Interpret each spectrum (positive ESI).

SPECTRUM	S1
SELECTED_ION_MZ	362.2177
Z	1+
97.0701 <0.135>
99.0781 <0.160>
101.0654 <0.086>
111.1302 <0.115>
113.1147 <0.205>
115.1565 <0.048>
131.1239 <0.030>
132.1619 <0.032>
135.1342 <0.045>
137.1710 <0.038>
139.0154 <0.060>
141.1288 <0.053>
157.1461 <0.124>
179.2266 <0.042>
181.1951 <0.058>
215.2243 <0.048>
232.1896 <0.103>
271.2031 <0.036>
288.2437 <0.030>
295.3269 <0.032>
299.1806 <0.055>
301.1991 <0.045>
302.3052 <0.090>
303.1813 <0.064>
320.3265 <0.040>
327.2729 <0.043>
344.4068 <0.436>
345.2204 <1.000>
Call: Composition C17H32NO7+; not identified further. A better scan would help confirm this. RT = 8.6 min

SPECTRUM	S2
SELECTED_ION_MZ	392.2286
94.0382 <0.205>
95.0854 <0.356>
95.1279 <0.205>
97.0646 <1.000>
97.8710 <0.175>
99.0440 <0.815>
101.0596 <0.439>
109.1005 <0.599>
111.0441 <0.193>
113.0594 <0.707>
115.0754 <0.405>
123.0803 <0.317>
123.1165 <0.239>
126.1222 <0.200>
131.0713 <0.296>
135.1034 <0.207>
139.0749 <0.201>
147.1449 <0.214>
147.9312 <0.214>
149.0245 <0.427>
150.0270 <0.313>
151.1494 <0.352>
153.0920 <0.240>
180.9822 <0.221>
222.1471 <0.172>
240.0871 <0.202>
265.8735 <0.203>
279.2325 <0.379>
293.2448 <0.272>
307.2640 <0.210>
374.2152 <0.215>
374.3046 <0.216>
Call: Main product ions: 99.0440 C5H7O2+, 97.0646 C6H9O+. Best ion formula, uncertain: C18H34NO8+. Confidence 0.52. RT = 8.6 min

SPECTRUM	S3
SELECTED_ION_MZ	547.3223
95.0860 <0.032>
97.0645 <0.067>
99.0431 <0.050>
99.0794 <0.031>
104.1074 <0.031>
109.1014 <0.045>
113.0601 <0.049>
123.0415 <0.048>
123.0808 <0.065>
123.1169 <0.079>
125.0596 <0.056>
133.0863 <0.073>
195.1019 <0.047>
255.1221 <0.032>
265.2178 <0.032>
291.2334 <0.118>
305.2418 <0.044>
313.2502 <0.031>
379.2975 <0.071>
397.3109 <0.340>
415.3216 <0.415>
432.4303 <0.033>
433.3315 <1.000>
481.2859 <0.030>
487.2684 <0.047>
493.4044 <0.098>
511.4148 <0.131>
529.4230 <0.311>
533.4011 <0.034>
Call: Fragments with one fitting formula: 133.0863 C6H13O3+, 125.0596 C7H9O2+, 123.1169 C9H15+, 123.0808 C8H11O+. No confident formula. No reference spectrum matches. RT = 8.6 min

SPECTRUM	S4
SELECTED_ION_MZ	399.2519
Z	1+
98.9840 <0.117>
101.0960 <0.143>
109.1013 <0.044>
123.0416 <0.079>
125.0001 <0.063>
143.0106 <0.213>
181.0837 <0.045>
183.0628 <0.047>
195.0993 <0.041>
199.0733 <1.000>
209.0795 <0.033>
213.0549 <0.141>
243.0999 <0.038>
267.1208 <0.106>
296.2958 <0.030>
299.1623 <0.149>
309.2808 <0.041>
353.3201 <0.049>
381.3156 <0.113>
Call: Fragment formulas: 299.1623 C12H28O6P+, 199.0733 C6H16O5P+, 143.0106 C2H8O5P+, 125.0001 C2H6O4P+, 101.0960 C6H13O+, 98.9840 H4O4P+. Likely Tri(butoxyethyl)phosphate, CCCCOCCOP(=O)(OCCOCCCC)OCCOCCCC (C18H39O7P, [M+H]+). Likely class: Organic phosphoric acids and derivatives. Confidence 0.88. RT = 8.6 min.
Ranked candidates for C18H39O7P [M+H]+: 88% Tri(butoxyethyl)phosphate, CCCCOCCOP(=O)(OCCOCCCC)OCCOCCCC; 12% not listed

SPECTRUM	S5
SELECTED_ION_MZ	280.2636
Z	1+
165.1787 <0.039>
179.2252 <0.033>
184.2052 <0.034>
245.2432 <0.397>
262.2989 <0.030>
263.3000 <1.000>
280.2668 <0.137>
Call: Composition C18H34NO+; not identified further. A better scan would help confirm this. Much of the strong signal is not assigned to this ion. RT = 8.7 min

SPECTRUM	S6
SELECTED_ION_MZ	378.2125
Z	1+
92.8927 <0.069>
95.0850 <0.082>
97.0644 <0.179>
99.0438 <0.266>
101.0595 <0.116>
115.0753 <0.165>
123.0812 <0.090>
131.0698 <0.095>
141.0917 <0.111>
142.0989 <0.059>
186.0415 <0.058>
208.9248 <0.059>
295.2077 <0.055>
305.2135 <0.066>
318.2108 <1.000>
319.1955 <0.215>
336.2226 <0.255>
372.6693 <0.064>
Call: Best ion formula, uncertain: C17H32NO8+. A better scan would help confirm this. RT = 8.7 min

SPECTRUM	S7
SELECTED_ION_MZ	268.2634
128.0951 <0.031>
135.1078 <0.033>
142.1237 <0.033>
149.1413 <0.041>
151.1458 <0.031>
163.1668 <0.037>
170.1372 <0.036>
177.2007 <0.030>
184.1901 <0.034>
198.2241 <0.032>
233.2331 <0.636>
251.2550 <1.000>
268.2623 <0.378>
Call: Composition C17H34NO+; not identified further. A better scan would help confirm this. Much of the strong signal is not assigned to this ion. RT = 8.7 min

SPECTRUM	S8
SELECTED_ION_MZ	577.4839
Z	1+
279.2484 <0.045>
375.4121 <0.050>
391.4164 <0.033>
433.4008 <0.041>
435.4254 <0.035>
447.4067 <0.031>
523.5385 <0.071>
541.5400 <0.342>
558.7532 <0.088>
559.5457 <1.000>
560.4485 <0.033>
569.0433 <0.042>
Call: Composition C36H65O5+; not identified further. A better scan would help confirm this. Much of the strong signal is not assigned to this ion. RT = 8.7 min

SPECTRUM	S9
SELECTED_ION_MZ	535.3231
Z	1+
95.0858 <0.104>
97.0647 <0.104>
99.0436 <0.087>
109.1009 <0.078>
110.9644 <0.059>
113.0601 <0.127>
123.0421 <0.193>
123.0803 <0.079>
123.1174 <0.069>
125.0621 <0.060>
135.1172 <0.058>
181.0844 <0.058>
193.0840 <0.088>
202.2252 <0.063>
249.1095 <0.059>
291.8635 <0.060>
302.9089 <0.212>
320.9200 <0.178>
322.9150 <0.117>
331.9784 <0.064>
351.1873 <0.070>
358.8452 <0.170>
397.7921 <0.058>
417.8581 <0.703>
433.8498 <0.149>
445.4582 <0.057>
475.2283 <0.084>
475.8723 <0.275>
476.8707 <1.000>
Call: Fragments with one fitting formula: 135.1172 C10H15+, 123.1174 C9H15+, 123.0803 C8H11O+, 113.0601 C6H9O2+, 109.1009 C8H13+, 97.0647 C6H9O+, 95.0858 C7H11+. No confident formula. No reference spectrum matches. RT = 8.7 min

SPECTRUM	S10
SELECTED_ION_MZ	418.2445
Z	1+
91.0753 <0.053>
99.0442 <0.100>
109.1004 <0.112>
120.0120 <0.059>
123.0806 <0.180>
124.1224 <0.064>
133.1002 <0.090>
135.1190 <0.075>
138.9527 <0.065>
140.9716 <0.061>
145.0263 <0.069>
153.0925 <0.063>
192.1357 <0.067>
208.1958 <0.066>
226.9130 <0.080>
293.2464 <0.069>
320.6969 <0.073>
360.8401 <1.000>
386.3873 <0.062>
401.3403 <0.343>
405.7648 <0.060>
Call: Best ion formula, uncertain: C20H36NO8+. A better scan would help confirm this. Much of the strong signal is not assigned to this ion. RT = 8.8 min

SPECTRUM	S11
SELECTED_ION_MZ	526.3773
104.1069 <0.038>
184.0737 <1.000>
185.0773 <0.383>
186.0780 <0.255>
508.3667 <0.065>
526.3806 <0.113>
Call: Composition C26H55NO7P+; not identified further. Likely class: Glycerophospholipids. The selected precursor is its M+2 isotope peak. Confidence 0.97. RT = 8.8 min

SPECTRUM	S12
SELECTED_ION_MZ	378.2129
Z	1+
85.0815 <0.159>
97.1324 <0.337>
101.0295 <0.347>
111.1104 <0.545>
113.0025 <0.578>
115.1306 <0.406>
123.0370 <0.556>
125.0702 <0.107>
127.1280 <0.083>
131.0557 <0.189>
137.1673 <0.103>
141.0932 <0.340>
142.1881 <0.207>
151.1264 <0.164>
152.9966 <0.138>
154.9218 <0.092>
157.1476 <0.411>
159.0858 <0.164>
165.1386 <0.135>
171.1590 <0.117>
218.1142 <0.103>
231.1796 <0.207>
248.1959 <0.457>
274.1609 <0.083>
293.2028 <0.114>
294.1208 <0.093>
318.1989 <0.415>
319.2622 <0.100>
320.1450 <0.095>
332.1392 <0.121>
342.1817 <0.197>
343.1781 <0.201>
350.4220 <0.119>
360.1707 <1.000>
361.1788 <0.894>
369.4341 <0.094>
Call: Best ion formula, uncertain: C17H32NO8+. A better scan would help confirm this. RT = 8.9 min

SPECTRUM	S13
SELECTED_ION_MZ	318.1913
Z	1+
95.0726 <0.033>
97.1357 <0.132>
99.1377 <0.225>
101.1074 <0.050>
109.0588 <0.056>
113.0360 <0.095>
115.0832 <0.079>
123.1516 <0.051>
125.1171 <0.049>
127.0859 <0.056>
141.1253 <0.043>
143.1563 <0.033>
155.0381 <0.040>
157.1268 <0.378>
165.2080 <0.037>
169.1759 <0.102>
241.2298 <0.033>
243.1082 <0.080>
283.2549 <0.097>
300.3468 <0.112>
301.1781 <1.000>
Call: Composition C15H28NO6+; not identified further. A better scan would help confirm this. Much of the strong signal is not assigned to this ion. RT = 8.9 min

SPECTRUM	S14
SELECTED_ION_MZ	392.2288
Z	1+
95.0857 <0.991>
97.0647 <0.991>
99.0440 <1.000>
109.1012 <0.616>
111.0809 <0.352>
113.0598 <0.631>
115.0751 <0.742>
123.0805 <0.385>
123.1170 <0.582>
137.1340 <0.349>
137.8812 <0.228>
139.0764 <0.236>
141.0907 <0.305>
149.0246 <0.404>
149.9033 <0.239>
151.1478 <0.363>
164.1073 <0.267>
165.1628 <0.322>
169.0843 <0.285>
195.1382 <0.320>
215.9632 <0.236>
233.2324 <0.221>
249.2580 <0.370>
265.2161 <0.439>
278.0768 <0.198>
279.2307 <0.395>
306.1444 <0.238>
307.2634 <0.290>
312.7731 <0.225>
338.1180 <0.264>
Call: Best ion formula, uncertain: C18H34NO8+. A better scan would help confirm this. Confidence 0.71. RT = 8.9 min

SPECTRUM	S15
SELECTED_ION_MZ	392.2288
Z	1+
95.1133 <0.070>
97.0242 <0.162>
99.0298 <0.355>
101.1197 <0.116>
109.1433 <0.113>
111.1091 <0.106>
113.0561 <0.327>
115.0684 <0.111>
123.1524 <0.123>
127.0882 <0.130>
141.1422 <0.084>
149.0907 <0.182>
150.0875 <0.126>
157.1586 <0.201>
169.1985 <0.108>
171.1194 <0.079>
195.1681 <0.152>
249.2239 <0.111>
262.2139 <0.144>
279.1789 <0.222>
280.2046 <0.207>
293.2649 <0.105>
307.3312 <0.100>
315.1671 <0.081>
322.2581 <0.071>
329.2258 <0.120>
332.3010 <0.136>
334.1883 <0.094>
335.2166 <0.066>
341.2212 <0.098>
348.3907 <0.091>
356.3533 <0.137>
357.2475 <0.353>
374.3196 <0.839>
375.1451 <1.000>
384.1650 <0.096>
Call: Best ion formula, uncertain: C18H34NO8+. A better scan would help confirm this. RT = 8.9 min

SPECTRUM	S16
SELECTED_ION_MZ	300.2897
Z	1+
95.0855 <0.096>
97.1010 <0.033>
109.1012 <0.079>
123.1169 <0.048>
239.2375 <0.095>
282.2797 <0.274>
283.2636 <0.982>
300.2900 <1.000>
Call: Neutral losses: NH3 to 283.2636, H2O to 282.2797. Main product ions: 283.2636 C18H35O2+, 282.2797 C18H36NO+, 239.2375 C16H31O+, 123.1169 C9H15+, 109.1012 C8H13+, 95.0855 C7H11+. Likely Palmitoylethanolamide, CCCCCCCCCCCCCCCC(=O)NCCO or a close isomer (C18H37NO2, [M+H]+). Likely class: Organonitrogen compounds. Confidence 0.74. RT = 8.9 min.
Ranked candidates for C18H37NO2 [M+H]+: 74% Palmitoylethanolamide, CCCCCCCCCCCCCCCC(=O)NCCO; 4% 2-aminoethyl hexadecanoate, CCCCCCCCCCCCCCCC(=O)OCCN; 22% not listed

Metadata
Organism: Homo sapiens
MS platform: LTQ Velos ETD
Study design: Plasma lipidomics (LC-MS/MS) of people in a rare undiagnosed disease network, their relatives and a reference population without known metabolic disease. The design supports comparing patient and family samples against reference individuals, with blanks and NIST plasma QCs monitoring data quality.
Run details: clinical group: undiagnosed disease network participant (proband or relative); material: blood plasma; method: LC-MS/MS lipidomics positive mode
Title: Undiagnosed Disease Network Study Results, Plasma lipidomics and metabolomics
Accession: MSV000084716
